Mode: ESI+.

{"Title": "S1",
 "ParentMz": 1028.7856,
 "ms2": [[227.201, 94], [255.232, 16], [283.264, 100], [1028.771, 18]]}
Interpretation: Best ion formula, uncertain: C54H110NO16+. Elutes at 718 s.
Ranked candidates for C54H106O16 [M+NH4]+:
CCCCCCCCCCCCCCCC(=O)OCCOCCOCCOCCOCCOCCOCCOCCOCCOCCOCCOCCOCCOC(=O)CCCCCCCCCCC (in silico) 21%
something else 79%
Assigned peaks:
1028.771: precursor
283.264: C18H35O2+
255.232: C16H31O2+
227.201: C14H27O2+

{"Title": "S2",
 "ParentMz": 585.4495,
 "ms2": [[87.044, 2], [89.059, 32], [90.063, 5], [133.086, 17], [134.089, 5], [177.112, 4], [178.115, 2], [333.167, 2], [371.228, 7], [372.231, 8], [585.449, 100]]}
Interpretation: Ion C35H62NaO5+, likely [M+Na]+ of C35H62O5; structure open. Another ion of the same compound would help confirm this. Elutes at 726 s.
Assigned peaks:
585.449: precursor
333.167: C17H26NaO5+
87.044: C4H7O2+

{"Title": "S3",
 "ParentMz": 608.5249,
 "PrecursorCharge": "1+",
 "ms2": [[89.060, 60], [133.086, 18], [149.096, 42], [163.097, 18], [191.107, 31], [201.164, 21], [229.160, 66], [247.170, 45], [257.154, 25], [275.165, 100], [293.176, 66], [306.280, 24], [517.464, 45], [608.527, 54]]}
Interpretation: Best ion formula, uncertain: C37H70NO5+. Elutes at 728 s.
Assigned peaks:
608.527: precursor
517.464: C37H59N+•
257.154: C17H21O2+
201.164: C15H21+
191.107: C12H15O2+
163.097: C7H15O4+
149.096: C10H13O+

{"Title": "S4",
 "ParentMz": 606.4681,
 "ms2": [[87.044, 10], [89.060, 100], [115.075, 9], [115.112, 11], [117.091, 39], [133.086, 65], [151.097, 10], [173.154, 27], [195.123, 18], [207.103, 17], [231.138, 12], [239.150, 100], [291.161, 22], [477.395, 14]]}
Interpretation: Fragments with one fitting formula: 173.154 C10H21O2+, 151.097 C6H15O4+, 133.086 C6H13O3+, 117.091 C6H13O2+, 115.112 C7H15O+, 115.075 C6H11O2+, 89.060 C4H9O2+, 87.044 C4H7O2+. Possible markers: 133.086 (polyethylene glycol unit), 89.060 (polyethylene glycol unit). No confident formula. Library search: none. Elutes at 768 s.

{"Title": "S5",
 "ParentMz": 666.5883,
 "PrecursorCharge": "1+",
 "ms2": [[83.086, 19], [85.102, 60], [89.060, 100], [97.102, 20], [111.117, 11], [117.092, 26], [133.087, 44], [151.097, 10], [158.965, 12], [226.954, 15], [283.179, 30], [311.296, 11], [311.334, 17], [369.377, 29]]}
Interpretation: Ion C37H80NO8+, likely [M+NH4]+ of C37H76O8; structure open. Elutes at 768 s.
Ranked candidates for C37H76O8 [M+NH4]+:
CCCCCCCCCCCCCOCCOCCOCCOCCOCCOCCOCCOCCCCCCCCCC 15%
CCCCCCCCCCCCCCCCCCOCCOCCOCCOCCOCCOCCOCCOCCCCC 13%
CCCCCCCCCCCCCCCOCCOCCOCCOCCOCCOCCOCCOCCCCCCCC 4%
something else 68%
Assigned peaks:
151.097: C6H15O4+
117.092: C6H13O2+
111.117: C8H15+
97.102: C7H13+
85.102: C6H13+
83.086: C6H11+

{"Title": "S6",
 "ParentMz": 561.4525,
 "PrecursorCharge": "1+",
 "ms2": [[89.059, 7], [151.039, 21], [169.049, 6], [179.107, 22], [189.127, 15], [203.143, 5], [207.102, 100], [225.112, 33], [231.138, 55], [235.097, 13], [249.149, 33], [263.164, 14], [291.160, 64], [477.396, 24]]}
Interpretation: Ion C35H61O5+, likely [M+H]+ of C35H60O5; structure open. Elutes at 771 s.
Assigned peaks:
291.160: C17H23O4+
263.164: C16H23O3+
249.149: C15H21O3+
235.097: C13H15O4+
231.138: C15H19O2+
225.112: C12H17O4+
207.102: C12H15O3+
203.143: C14H19O+
189.127: C13H17O+
179.107: C11H15O2+
169.049: C8H9O4+
151.039: C8H7O3+

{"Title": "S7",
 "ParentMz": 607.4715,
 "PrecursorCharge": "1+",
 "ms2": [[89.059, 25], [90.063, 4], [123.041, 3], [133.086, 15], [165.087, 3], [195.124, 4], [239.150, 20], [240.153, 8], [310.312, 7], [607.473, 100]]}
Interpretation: Fragments with one fitting formula: 133.086 C6H13O3+, 89.059 C4H9O2+. Possible markers: 133.086 (polyethylene glycol unit), 89.059 (polyethylene glycol unit). No confident formula. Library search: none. Elutes at 819 s.

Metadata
Organism: Escherichia coli
Instrument: Orbitrap ID-X
Sample: extract: methanol pellet extraction; medium: LB; method: Orbitrap ID-X LC-MS/MS
Data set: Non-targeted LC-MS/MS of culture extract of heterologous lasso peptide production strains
